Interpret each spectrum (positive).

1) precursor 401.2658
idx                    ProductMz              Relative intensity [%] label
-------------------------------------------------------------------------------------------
1                      124.1120               12                     C8H14N+
2                      125.0964               8                      C8H13O+
3                      138.0915               15                     C8H12NO+
4                      139.0993               24
5                      140.1072               12
6                      155.1179               9                      C8H15N2O+
7                      156.1023               7                      C8H14NO2+
8                      166.1229               20                     C10H16NO+
9                      182.1180               8
10                     183.1494               40                     C10H19N2O+
11                     184.1333               18                     C10H18NO2+
12                     197.1290               12                     C10H17N2O2+
13                     198.1364               16
14                     225.1600               57                     C12H21N2O2+
15                     241.1550               55                     C12H21N2O3+
16                     243.1705               100                    C12H23N2O3+
17                     259.1656               25                     C12H23N2O4+
18                     367.2594               14
-> C20H37N2O6+; most likely C20H36N2O6 as [M+H]+. No structure assigned. RT = 2079 s

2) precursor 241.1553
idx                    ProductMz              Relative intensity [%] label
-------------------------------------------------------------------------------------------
1                      111.0918               3
2                      112.0756               27                     C6H10NO+
3                      122.0964               32
4                      123.0804               7                      C8H11O+
5                      124.1199               2
6                      130.0862               8
7                      139.1231               6                      C8H15N2+
8                      140.1071               35
9                      142.0862               5                      C7H12NO2+ loss of C5H9NO
10                     163.1491               2
11                     164.1072               14                     C10H14NO+ loss of C2H7NO2
12                     164.1514               5
13                     181.1337               51
14                     181.1548               2
15                     182.1177               24
16                     182.1625               7
17                     199.1442               100                    C10H19N2O2+ loss of C2H2O
18                     223.1442               15                     C12H19N2O2+ loss of H2O
-> C12H21N2O3+; most likely C12H20N2O3 as [M+H]+. No structure assigned. RT = 2089 s

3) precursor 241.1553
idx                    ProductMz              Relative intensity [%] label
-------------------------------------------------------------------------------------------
1                      111.0913               3
2                      112.0755               25                     C6H10NO+
3                      122.0962               31
4                      123.0803               6                      C8H11O+
5                      124.1194               1
6                      130.0861               7
7                      139.1228               6                      C8H15N2+
8                      140.1069               39
9                      142.0862               5                      C7H12NO2+ loss of C5H9NO
10                     164.1068               14                     C10H14NO+ loss of C2H7NO2
11                     164.1513               4
12                     181.1335               50
13                     181.1786               2
14                     182.1174               22
15                     182.1622               6
16                     199.1440               100                    C10H19N2O2+ loss of C2H2O
17                     200.1282               2
18                     223.1438               18                     C12H19N2O2+ loss of H2O
-> C12H21N2O3+; most likely C12H20N2O3 as [M+H]+. No structure assigned. RT = 2090 s

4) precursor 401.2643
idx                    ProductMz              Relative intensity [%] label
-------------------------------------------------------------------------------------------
1                      124.1121               10                     C8H14N+
2                      138.0916               15                     C8H12NO+
3                      139.0994               23
4                      140.1072               11
5                      155.1183               9                      C8H15N2O+
6                      156.1024               6                      C8H14NO2+
7                      166.1228               21                     C10H16NO+
8                      181.1339               6
9                      182.1181               8
10                     183.1493               42                     C10H19N2O+
11                     184.1335               22                     C10H18NO2+
12                     197.1283               11                     C10H17N2O2+
13                     198.1365               19
14                     225.1600               62                     C12H21N2O2+
15                     241.1551               52                     C12H21N2O3+
16                     243.1705               100                    C12H23N2O3+
17                     259.1656               25                     C12H23N2O4+
18                     367.2598               11
-> C20H37N2O6+; most likely C20H36N2O6 as [M+H]+. No structure assigned. RT = 2072 s

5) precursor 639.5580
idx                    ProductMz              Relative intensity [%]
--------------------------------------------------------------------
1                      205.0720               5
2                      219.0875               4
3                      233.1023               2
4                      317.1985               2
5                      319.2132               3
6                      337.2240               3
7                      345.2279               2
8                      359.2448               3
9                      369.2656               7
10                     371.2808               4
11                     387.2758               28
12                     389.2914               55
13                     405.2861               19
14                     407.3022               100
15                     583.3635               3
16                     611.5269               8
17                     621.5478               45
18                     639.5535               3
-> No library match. Candidate ion formulas, none certain: C40H71N4O2+ (73% of fragment height). Losses from the precursor: H2O to 621.5478. RT = 2071 s

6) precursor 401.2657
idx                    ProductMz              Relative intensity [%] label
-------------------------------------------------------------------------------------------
1                      124.1117               10                     C8H14N+
2                      125.0961               8                      C8H13O+
3                      138.0913               14                     C8H12NO+
4                      139.0991               21
5                      140.1071               13
6                      155.1182               10                     C8H15N2O+
7                      166.1229               20                     C10H16NO+
8                      169.0971               7                      C8H13N2O2+
9                      181.1333               7
10                     183.1493               42                     C10H19N2O+
11                     184.1332               18                     C10H18NO2+
12                     197.1286               11                     C10H17N2O2+
13                     198.1361               17
14                     225.1599               52                     C12H21N2O2+
15                     241.1549               49                     C12H21N2O3+
16                     243.1703               100                    C12H23N2O3+
17                     259.1652               24                     C12H23N2O4+
18                     367.2592               12
-> C20H37N2O6+; most likely C20H36N2O6 as [M+H]+. No structure assigned. RT = 2065 s

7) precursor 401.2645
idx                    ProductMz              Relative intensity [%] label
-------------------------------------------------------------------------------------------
1                      124.1124               11                     C8H14N+
2                      125.0963               7                      C8H13O+
3                      138.0918               14                     C8H12NO+
4                      139.0995               24
5                      140.1073               11
6                      155.1184               12                     C8H15N2O+
7                      156.1022               8                      C8H14NO2+
8                      166.1229               19                     C10H16NO+
9                      182.1181               8
10                     183.1496               43                     C10H19N2O+
11                     184.1338               20                     C10H18NO2+
12                     197.1290               14                     C10H17N2O2+
13                     198.1367               19
14                     225.1602               54                     C12H21N2O2+
15                     241.1553               55                     C12H21N2O3+
16                     243.1708               100                    C12H23N2O3+
17                     259.1657               27                     C12H23N2O4+
18                     367.2599               12
-> C20H37N2O6+; most likely C20H36N2O6 as [M+H]+. No structure assigned. RT = 2089 s

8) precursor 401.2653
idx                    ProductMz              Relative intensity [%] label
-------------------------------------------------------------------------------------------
1                      124.1121               12                     C8H14N+
2                      125.0960               9                      C8H13O+
3                      138.0914               14                     C8H12NO+
4                      139.0992               22
5                      140.1071               9
6                      155.1180               9                      C8H15N2O+
7                      166.1227               20                     C10H16NO+
8                      181.1333               7
9                      182.1174               8
10                     183.1492               35                     C10H19N2O+
11                     184.1332               18                     C10H18NO2+
12                     197.1287               8                      C10H17N2O2+
13                     198.1361               14
14                     225.1597               52                     C12H21N2O2+
15                     241.1547               54                     C12H21N2O3+
16                     243.1702               100                    C12H23N2O3+
17                     259.1648               27                     C12H23N2O4+
18                     367.2590               14
-> C20H37N2O6+; most likely C20H36N2O6 as [M+H]+. No structure assigned. RT = 2073 s

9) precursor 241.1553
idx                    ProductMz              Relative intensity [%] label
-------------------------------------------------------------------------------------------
1                      111.0918               4
2                      112.0758               25                     C6H10NO+
3                      122.0966               32
4                      123.0807               6                      C8H11O+
5                      130.0865               7
6                      139.1234               6                      C8H15N2+
7                      140.1073               38
8                      142.0865               5                      C7H12NO2+ loss of C5H9NO
9                      154.1233               2
10                     164.1075               13                     C10H14NO+ loss of C2H7NO2
11                     164.1520               5
12                     181.1340               52
13                     182.1180               23
14                     182.1629               6
15                     183.1575               2
16                     199.1445               100                    C10H19N2O2+ loss of C2H2O
17                     200.1287               2
18                     223.1447               17                     C12H19N2O2+ loss of H2O
-> C12H21N2O3+; most likely C12H20N2O3 as [M+H]+. No structure assigned. RT = 2083 s

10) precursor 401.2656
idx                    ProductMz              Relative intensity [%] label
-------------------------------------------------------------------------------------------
1                      124.1124               11                     C8H14N+
2                      125.0962               8                      C8H13O+
3                      138.0918               17                     C8H12NO+
4                      139.0996               21
5                      140.1074               12
6                      155.1184               10                     C8H15N2O+
7                      156.1026               7                      C8H14NO2+
8                      166.1233               19                     C10H16NO+
9                      182.1182               8
10                     183.1499               36                     C10H19N2O+
11                     184.1339               19                     C10H18NO2+
12                     197.1289               12                     C10H17N2O2+
13                     198.1367               16
14                     225.1604               56                     C12H21N2O2+
15                     241.1556               51                     C12H21N2O3+
16                     243.1710               100                    C12H23N2O3+
17                     259.1659               26                     C12H23N2O4+
18                     367.2608               11
-> C20H37N2O6+; most likely C20H36N2O6 as [M+H]+. No structure assigned. RT = 2066 s

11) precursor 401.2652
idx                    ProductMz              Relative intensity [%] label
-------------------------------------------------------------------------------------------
1                      124.1124               11                     C8H14N+
2                      125.0961               7                      C8H13O+
3                      138.0919               15                     C8H12NO+
4                      139.0997               21
5                      140.1074               13
6                      155.1186               9                      C8H15N2O+
7                      166.1233               18                     C10H16NO+
8                      181.1344               7
9                      182.1184               6
10                     183.1498               40                     C10H19N2O+
11                     184.1339               18                     C10H18NO2+
12                     197.1288               12                     C10H17N2O2+
13                     198.1366               17
14                     225.1604               49                     C12H21N2O2+
15                     241.1557               49                     C12H21N2O3+
16                     243.1710               100                    C12H23N2O3+
17                     259.1660               25                     C12H23N2O4+
18                     367.2602               12
-> C20H37N2O6+; most likely C20H36N2O6 as [M+H]+. No structure assigned. RT = 2080 s

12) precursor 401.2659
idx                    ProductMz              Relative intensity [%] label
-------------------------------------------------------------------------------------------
1                      124.1122               9                      C8H14N+
2                      125.0960               7                      C8H13O+
3                      138.0914               14                     C8H12NO+
4                      139.0993               20
5                      140.1068               12
6                      155.1179               11                     C8H15N2O+
7                      166.1227               18                     C10H16NO+
8                      181.1333               7
9                      182.1176               8
10                     183.1492               42                     C10H19N2O+
11                     184.1332               19                     C10H18NO2+
12                     197.1286               12                     C10H17N2O2+
13                     198.1365               19
14                     225.1598               51                     C12H21N2O2+
15                     241.1550               47                     C12H21N2O3+
16                     243.1703               100                    C12H23N2O3+
17                     259.1652               24                     C12H23N2O4+
18                     367.2590               11
-> C20H37N2O6+; most likely C20H36N2O6 as [M+H]+. No structure assigned. RT = 2100 s

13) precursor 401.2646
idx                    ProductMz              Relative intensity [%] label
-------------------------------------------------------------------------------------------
1                      124.1119               11                     C8H14N+
2                      125.0960               8                      C8H13O+
3                      138.0914               15                     C8H12NO+
4                      139.0991               19
5                      140.1070               14
6                      155.1178               10                     C8H15N2O+
7                      156.1024               6                      C8H14NO2+
8                      166.1225               17                     C10H16NO+
9                      182.1171               6
10                     183.1490               40                     C10H19N2O+
11                     184.1330               19                     C10H18NO2+
12                     197.1283               11                     C10H17N2O2+
13                     198.1362               15
14                     225.1595               54                     C12H21N2O2+
15                     241.1546               50                     C12H21N2O3+
16                     243.1701               100                    C12H23N2O3+
17                     259.1651               26                     C12H23N2O4+
18                     367.2590               12
-> C20H37N2O6+; most likely C20H36N2O6 as [M+H]+. No structure assigned. RT = 2081 s

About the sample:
Organism: Actinomycetes
Sample: extract: ethyl acetate
Data set: T ISH SEVEN STRAIN MODELLING
